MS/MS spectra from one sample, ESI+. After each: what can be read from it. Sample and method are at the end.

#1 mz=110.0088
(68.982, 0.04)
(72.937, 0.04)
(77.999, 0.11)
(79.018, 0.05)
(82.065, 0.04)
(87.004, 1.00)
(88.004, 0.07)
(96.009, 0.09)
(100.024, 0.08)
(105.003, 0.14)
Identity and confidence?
Reads as magnesium adduct ion (MgC3H4NO2+). It comes off at 1.7 min.

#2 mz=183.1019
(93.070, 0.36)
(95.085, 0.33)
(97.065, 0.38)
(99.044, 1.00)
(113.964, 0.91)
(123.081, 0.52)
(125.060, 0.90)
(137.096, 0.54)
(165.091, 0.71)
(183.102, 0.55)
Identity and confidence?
Likely formula C10H14O3 ([M+H]+, ion C10H15O3+). It comes off at 1.7 min.
Annotated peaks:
93.070 C7H9+ loss of C3H6O3
95.085 C7H11+ loss of C3H4O3
97.065 C6H9O+ loss of C4H6O2
99.044 C5H7O2+ loss of C5H8O
123.081 C8H11O+ loss of C2H4O2
125.060 C7H9O2+ loss of C3H6O
137.096 C9H13O+ loss of CH2O2
165.091 C10H13O2+ loss of H2O
183.102 precursor

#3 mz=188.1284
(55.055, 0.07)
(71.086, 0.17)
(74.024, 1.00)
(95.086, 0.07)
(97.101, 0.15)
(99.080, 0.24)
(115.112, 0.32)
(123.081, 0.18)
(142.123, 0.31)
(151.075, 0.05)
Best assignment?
Likely 2-amino-4-oxononanoic acid, CCCCCC(=O)CC(N)C(=O)O (C9H17NO3, [M+H]+). It comes off at 1.7 min.
Chance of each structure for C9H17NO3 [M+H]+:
70% 2-amino-4-oxononanoic acid, CCCCCC(=O)CC(N)C(=O)O
30% other
Annotated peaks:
55.055 C4H7+
71.086 C5H11+ (piece *CCCCC)
74.024 C2H4NO2+
95.086 C7H11+ loss of C2H7NO3
97.101 C7H13+ loss of C2H5NO3
99.080 C6H11O+ (piece *C(=O)CCCCC)
115.112 C7H15O+ (piece *CC(=O)CCCCC)
123.081 C8H11O+ loss of CH7NO2
142.123 C8H16NO+ loss of CH2O2

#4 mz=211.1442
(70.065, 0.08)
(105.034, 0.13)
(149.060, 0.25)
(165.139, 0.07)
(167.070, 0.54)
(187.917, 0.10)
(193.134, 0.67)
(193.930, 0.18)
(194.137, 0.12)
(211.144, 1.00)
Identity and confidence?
Ion formula C11H19N2O2+; adduct and structure open. It comes off at 1.7 min.

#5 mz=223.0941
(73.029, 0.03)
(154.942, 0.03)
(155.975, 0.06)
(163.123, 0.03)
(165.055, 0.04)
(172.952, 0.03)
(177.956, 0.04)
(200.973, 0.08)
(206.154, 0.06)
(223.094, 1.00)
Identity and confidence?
Tentative composition C10H16NaO4+. It comes off at 1.7 min.

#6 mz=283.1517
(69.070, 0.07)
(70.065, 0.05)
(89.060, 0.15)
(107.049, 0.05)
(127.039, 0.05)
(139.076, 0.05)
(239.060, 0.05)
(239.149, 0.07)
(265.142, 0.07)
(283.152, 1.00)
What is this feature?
Precursor loses H2O to 265.142. By mass alone: 89.060 C4H9O2+, 70.065 C4H8N+, 69.070 C5H9+. It comes off at 1.8 min.

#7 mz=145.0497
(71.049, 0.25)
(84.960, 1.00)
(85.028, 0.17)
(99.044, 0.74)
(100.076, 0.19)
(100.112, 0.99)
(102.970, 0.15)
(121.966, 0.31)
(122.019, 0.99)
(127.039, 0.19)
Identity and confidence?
Ion formula C6H9O4+; adduct and structure open. Some main peaks are unassigned, so the spectrum may be mixed. It comes off at 1.8 min.

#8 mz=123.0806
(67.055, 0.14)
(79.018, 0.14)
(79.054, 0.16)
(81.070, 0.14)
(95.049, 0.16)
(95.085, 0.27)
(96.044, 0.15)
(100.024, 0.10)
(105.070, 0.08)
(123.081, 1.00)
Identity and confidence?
Likely formula C8H10O ([M+H]+, ion C8H11O+). It comes off at 1.7 min.
Chance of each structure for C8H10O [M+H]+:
12% 1-Phenylethanol, CC(O)c1ccccc1
5% 2-Phenylethanol, OCCc1ccccc1
5% 2-Methylbenzyl alcohol, Cc1ccccc1CO
78% other
Annotated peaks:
67.055 C5H7+ loss of C3H4O
79.018 C5H3O+ loss of C3H8
79.054 C6H7+ loss of C2H4O
81.070 C6H9+ loss of C2H2O
95.049 C6H7O+ loss of C2H4
95.085 C7H11+ loss of CO
105.070 C8H9+ loss of H2O
123.081 precursor
